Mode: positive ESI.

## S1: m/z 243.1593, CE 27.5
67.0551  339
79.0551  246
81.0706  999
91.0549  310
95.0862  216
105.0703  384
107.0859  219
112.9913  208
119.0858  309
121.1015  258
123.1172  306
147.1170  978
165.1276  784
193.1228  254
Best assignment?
Assigned ions: 165.1276 C11H17O+, 147.1170 C11H15+, 105.0703 C8H9+, 81.0706 C6H9+. Ion formula C13H23O4+; adduct and structure open.

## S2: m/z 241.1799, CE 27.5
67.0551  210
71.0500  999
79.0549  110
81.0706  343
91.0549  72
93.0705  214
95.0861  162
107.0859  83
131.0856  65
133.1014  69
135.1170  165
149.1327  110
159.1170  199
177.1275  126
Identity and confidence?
Fragments: 81.0706 C6H9+, 71.0500 C4H7O+. C14H25O3+; most likely C14H24O3 as [M+H]+. No structure assigned.
Candidates for C14H24O3 [M+H]+, with the chance of each: methyl 12-methoxydodeca-9,11-dienoate, COC=CC=CCCCCCCCC(=O)OC, p=0.21 | none of these, p=0.79

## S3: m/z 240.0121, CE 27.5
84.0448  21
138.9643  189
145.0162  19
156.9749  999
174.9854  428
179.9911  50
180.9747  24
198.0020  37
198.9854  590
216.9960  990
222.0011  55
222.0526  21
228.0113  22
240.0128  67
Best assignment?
Reads as inorganic or metal-containing ion.

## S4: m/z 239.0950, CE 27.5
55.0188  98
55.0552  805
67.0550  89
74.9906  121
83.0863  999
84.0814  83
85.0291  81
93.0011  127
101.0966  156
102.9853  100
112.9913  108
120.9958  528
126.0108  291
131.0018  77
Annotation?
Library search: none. No confident formula. By mass alone: 101.0966 C6H13O+, 84.0814 C5H10N+, 83.0863 C6H11+.

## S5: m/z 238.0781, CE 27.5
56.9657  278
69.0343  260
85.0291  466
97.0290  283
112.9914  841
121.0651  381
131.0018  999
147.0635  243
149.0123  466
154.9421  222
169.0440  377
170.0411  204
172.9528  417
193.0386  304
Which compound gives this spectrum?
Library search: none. No confident formula.

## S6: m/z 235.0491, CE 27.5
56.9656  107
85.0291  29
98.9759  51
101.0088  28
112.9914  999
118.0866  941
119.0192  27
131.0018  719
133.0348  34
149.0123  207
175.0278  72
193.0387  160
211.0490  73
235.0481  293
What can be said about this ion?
Reads as calcium adduct ion (CaC7H15O6+).

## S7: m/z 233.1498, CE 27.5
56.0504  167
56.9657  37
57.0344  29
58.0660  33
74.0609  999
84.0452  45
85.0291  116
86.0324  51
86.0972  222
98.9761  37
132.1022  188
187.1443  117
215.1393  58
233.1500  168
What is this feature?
Peaks explained: 132.1022 C6H14NO2+, 86.0972 C5H12N+, 74.0609 C3H8NO+, 56.0504 C3H6N+. C10H21N2O4+; most likely C10H20N2O4 as [M+H]+. No structure assigned.
Candidates for C10H20N2O4 [M+H]+, with the chance of each: Threonylleucine, CC(C)CC(NC(=O)C(N)C(C)O)C(=O)O, p=0.30 | Thr-Ile, CCC(C)C(NC(=O)C(N)C(C)O)C(=O)O, p=0.10 | none of these, p=0.60

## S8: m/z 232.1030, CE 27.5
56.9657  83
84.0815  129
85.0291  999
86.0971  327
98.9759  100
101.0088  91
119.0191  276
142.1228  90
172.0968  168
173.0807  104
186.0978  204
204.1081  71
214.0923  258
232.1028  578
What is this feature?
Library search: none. No confident formula. Mass differences fit H2O to 214.0923, CH2O2 to 186.0978.

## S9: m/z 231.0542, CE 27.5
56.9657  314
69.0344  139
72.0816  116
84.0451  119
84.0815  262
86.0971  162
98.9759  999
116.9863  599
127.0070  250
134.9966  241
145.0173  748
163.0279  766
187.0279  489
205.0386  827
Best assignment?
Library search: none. No confident formula. By mass alone: 84.0815 C5H10N+, 84.0451 C4H6NO+.

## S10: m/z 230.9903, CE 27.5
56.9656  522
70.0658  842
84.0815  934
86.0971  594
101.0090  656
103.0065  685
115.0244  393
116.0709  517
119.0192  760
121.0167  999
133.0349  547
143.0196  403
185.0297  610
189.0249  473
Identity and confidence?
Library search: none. No confident formula.

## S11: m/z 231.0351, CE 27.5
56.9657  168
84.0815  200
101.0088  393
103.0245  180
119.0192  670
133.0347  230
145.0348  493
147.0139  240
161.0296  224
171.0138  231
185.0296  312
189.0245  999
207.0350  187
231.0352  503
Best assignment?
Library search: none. No confident formula. Mass differences fit C2H2O to 189.0245, CH2O2 to 185.0296, C2H4O2 to 171.0138, C3H2O3 to 145.0348.

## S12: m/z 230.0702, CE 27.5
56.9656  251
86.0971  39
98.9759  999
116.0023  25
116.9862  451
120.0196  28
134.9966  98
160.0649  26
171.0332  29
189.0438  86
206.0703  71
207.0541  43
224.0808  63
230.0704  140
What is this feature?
Reads as calcium adduct ion (CaC8H16NO4+).

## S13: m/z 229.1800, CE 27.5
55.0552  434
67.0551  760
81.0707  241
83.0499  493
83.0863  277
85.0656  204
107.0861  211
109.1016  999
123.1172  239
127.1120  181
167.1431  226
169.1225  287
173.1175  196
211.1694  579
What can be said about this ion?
Peaks explained: 211.1694 C13H23O2+, 109.1016 C8H13+, 67.0551 C5H7+. C13H25O3+; most likely C13H24O3 as [M+H]+. No structure assigned.

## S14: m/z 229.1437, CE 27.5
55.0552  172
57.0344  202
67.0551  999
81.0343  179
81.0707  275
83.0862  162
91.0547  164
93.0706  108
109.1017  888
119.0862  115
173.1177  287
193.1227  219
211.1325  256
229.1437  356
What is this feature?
Peaks explained: 173.1177 C9H17O3+, 109.1017 C8H13+, 81.0707 C6H9+, 67.0551 C5H7+. C12H21O4+; most likely C12H20O4 as [M+H]+. No structure assigned.

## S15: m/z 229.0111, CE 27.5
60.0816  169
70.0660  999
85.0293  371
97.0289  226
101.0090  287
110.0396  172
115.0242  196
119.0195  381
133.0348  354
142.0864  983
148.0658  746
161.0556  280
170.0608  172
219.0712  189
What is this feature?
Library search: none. No confident formula.

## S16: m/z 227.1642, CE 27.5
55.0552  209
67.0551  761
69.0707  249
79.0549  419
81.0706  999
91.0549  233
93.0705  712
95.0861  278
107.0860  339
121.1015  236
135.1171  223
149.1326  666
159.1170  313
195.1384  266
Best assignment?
Fragment formulas: 149.1326 C11H17+, 107.0860 C8H11+, 93.0705 C7H9+, 81.0706 C6H9+, 79.0549 C6H7+, 67.0551 C5H7+. C13H23O3+; most likely C13H22O3 as [M+H]+. No structure assigned. Likely class: Fatty Acyls.

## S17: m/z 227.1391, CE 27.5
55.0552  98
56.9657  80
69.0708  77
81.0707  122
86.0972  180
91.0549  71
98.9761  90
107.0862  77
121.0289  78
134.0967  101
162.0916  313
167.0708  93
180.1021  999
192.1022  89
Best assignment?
Main product ions: 180.1021 C10H14NO2+, 162.0916 C10H12NO+, 86.0972 C5H12N+, 81.0707 C6H9+. Tentative composition C11H19N2O3+.
Candidates for C11H18N2O3 [M+H]+, with the chance of each: 6-N-methoxyspiro[2.5]octane-6,7-dicarboxamide, CONC(=O)C1CCC2(CC2)CC1C(N)=O, p=0.11 | pentobarbital, CCCC(C)C1(CC)C(=O)NC(=O)NC1=O, p=0.10 | none of these, p=0.79

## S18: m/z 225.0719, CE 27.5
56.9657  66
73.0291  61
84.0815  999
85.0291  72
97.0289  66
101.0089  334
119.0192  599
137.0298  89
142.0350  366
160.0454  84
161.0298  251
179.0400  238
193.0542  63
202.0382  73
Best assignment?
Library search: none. No confident formula. By mass alone: 97.0289 C5H5O2+, 84.0815 C5H10N+.

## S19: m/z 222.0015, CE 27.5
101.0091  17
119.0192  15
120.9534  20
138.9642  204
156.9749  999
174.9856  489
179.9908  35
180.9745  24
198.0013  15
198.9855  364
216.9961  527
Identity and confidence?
Reads as inorganic or metal-containing ion.

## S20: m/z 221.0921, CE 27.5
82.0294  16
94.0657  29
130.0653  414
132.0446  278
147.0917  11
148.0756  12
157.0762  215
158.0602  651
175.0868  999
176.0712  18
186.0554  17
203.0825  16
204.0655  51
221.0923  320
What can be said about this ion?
Fragment formulas: 175.0868 C10H11N2O+, 158.0602 C10H8NO+, 130.0653 C9H8N+. Tentatively Oxindolylalanine, NC(CC1C(=O)Nc2ccccc21)C(=O)O (C11H12N2O3, [M+H]+).
Candidates for C11H12N2O3 [M+H]+, with the chance of each: Oxindolylalanine, NC(CC1C(=O)Nc2ccccc21)C(=O)O, p=0.64 | O=C(O)C1CC2c3ccccc3NOC2N1, p=0.04 | 2-(3-amino-2-oxo-3,4-dihydro-1H-quinolin-4-yl)acetic acid, NC1C(=O)Nc2ccccc2C1CC(=O)O, p=0.04 | O=C(O)C1CC2(O)c3ccccc3NC2N1, p=0.03 | none of these, p=0.25

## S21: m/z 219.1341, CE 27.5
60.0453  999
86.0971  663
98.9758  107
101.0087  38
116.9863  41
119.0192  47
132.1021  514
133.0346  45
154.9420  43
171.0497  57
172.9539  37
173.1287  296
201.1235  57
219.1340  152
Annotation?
Fragment formulas: 173.1287 C8H17N2O2+, 132.1021 C6H14NO2+, 86.0971 C5H12N+, 60.0453 C2H6NO+. Tentatively Serylleucine, CC(C)CC(NC(=O)C(N)CO)C(=O)O or a related isomer (C9H18N2O4, [M+H]+). Likely class: Carboxylic acids and derivatives.
Candidates for C9H18N2O4 [M+H]+, with the chance of each: Serylleucine, CC(C)CC(NC(=O)C(N)CO)C(=O)O, p=0.64 | Ser-Ile, CCC(C)C(NC(=O)C(N)CO)C(=O)O, p=0.05 | none of these, p=0.31

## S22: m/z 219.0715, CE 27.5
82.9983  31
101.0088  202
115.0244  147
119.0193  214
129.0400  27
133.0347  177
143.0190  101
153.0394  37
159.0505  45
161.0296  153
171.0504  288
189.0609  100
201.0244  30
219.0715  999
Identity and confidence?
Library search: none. No confident formula. Mass differences fit CH2O to 189.0609, C2H4O2 to 159.0505.

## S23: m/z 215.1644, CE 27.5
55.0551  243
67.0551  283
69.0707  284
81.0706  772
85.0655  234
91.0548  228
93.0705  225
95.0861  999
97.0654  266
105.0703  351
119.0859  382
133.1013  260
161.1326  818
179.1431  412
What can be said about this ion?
Fragments: 179.1431 C12H19O+, 161.1326 C12H17+, 119.0859 C9H11+, 105.0703 C8H9+, 95.0861 C7H11+, 81.0706 C6H9+. C12H23O3+; most likely C12H22O3 as [M+H]+. No structure assigned.

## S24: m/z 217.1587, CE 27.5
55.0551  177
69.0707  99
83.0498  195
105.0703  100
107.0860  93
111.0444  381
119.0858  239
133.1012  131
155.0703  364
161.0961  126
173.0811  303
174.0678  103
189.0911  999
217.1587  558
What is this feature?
Peaks explained: 119.0858 C9H11+, 83.0498 C5H7O+, 55.0551 C4H7+. Tentative composition C15H21O+.

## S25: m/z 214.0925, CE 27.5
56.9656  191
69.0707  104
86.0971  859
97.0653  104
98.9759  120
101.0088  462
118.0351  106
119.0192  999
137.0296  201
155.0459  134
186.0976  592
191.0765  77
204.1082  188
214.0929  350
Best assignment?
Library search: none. No confident formula. Mass differences fit CO to 186.0976. By mass alone: 155.0459 C6H7N2O3+.

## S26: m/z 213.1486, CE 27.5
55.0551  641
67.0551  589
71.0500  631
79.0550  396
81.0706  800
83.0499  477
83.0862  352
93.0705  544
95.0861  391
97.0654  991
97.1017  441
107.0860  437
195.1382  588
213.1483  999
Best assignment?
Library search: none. No confident formula. Mass differences fit H2O to 195.1382. By mass alone: 107.0860 C8H11+, 97.1017 C7H13+, 97.0654 C6H9O+, 95.0861 C7H11+, 93.0705 C7H9+, 83.0499 C5H7O+, 81.0706 C6H9+, 79.0550 C6H7+.

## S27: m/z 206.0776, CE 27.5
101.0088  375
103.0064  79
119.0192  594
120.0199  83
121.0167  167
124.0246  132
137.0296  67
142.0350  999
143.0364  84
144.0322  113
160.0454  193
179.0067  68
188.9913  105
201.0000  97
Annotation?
Reads as magnesium adduct ion (MgC8H12N3O2+).

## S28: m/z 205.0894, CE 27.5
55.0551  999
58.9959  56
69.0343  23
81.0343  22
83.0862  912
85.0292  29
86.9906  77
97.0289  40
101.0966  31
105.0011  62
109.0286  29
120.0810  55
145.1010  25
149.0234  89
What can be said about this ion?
Fragment formulas: 105.0011 C3H5O2S+, 86.9906 C3H3OS+, 83.0862 C6H11+, 55.0551 C4H7+. Tentative composition C9H17O3S+.
Candidates for C9H16O3S [M+H]+, with the chance of each: 6-hydroxyhexyl 2-sulfanylprop-2-enoate, C=C(S)C(=O)OCCCCCCO, p=0.24 | none of these, p=0.76

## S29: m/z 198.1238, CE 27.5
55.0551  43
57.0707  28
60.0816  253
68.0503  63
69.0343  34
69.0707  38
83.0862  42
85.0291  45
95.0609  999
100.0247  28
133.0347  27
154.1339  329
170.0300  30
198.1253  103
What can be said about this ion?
Assigned ions: 154.1339 C8H16N3+, 95.0609 C5H7N2+, 60.0816 C3H10N+. Tentatively Hercynine, C[N+](C)(C)C(Cc1cnc[nH]1)C(=O)[O-] (C9H15N3O2, [M+H]+). Likely class: Carboxylic acids and derivatives.
Candidates for C9H15N3O2 [M+H]+, with the chance of each: Hercynine, C[N+](C)(C)C(Cc1cnc[nH]1)C(=O)[O-], p=0.68 | none of these, p=0.32

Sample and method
Species named by the depositors: Calystegia hederacea
MS platform: Q Exactive
Study: Reference metabolome of Calystegia hederacea, several tissues, redundant spectra removed
